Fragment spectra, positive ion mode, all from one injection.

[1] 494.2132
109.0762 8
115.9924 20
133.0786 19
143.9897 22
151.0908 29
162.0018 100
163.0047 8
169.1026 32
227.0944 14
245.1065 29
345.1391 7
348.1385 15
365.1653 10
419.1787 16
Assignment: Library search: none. No formula scored well. Mass differences fit C2H5NO2 to 419.1787. Fragments with one fitting formula: 109.0762 C6H9N2+. Eluted at 165 s.

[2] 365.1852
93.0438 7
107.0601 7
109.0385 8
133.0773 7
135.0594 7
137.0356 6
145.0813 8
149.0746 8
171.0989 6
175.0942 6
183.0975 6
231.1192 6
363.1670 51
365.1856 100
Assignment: Ion formula probably C22H25N2O3+. A better scan would help confirm this. Eluted at 205 s.

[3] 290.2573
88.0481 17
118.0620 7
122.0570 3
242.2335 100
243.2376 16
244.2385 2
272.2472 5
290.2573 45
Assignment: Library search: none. No formula scored well. Eluted at 255 s.

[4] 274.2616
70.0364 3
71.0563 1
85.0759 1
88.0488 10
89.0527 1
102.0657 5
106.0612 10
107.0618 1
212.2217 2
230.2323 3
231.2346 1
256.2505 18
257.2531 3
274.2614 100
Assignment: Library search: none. No formula scored well. Mass differences fit H2O to 256.2505. Fragments with one fitting formula: 102.0657 C3H8N3O+. Eluted at 253 s.

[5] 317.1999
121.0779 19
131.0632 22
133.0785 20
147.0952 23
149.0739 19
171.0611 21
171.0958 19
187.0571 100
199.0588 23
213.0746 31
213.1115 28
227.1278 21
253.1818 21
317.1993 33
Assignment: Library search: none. No formula scored well. Eluted at 242 s.

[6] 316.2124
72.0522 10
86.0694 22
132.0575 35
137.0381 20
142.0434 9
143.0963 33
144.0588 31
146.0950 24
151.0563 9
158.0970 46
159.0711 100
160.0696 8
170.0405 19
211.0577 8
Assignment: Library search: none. No formula scored well. Eluted at 176 s.

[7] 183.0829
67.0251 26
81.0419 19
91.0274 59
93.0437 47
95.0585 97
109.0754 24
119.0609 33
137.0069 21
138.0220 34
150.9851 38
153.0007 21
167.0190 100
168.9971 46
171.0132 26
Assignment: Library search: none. No formula scored well. Fragments with one fitting formula: 109.0754 C6H9N2+. Eluted at 198 s.

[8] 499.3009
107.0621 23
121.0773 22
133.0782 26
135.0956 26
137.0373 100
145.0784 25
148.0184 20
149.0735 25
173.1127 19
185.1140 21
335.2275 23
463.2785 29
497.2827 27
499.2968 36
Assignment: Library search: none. No formula scored well. Mass differences fit 2 H2O to 463.2785. Eluted at 248 s.

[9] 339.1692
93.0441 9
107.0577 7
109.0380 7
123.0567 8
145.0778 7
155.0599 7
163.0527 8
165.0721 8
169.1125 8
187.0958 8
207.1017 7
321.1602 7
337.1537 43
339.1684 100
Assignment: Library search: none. No formula scored well. Fragments with one fitting formula: 93.0441 C5H5N2+. Eluted at 181 s.

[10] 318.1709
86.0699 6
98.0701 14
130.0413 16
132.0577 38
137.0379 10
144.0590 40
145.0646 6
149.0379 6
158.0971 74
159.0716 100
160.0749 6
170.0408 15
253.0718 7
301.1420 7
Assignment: Ion formula probably C18H24NO4+. A better scan would help confirm this. Much of the strong signal is not assigned to this ion. Eluted at 177 s.

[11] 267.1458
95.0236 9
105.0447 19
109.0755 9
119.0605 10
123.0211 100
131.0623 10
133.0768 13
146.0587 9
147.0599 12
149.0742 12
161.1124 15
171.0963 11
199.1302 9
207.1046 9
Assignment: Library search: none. No formula scored well. Fragments with one fitting formula: 119.0605 C7H7N2+, 109.0755 C6H9N2+, 105.0447 C6H5N2+, 95.0236 C4H3N2O+. Eluted at 250 s.

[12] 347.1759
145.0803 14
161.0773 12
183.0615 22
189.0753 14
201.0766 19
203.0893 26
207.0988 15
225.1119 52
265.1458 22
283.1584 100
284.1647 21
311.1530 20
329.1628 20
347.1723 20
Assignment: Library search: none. Candidate ion formulas, none certain: C14H27N4O4S+ (score 0.13, explains 66%). Mass differences fit 2 H2O to 311.1530, CH2O2 + H2O to 283.1584. Eluted at 191 s.

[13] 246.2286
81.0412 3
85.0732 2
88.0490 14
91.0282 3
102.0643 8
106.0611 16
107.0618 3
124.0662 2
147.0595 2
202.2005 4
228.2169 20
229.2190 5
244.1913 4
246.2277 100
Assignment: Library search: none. No formula scored well. Mass differences fit H2O to 228.2169. Eluted at 226 s.

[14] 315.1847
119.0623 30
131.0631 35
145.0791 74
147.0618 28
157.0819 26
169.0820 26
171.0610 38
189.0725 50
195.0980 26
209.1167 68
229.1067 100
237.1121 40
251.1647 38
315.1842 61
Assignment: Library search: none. No formula scored well. Eluted at 230 s.

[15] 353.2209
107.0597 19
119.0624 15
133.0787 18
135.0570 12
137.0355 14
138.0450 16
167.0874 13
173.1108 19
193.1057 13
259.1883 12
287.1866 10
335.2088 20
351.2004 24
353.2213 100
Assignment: Ion formula probably C20H30N2NaO2+. A better scan would help confirm this. Eluted at 253 s.

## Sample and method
Species named by the depositors: Several mushrooms species
Instrument: impact HD
Setting: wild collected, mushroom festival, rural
Extract: methanol
Material: mushroom fruiting body tissue
Project: Mount Pisgah Mushrooms 2019 Samples
Repository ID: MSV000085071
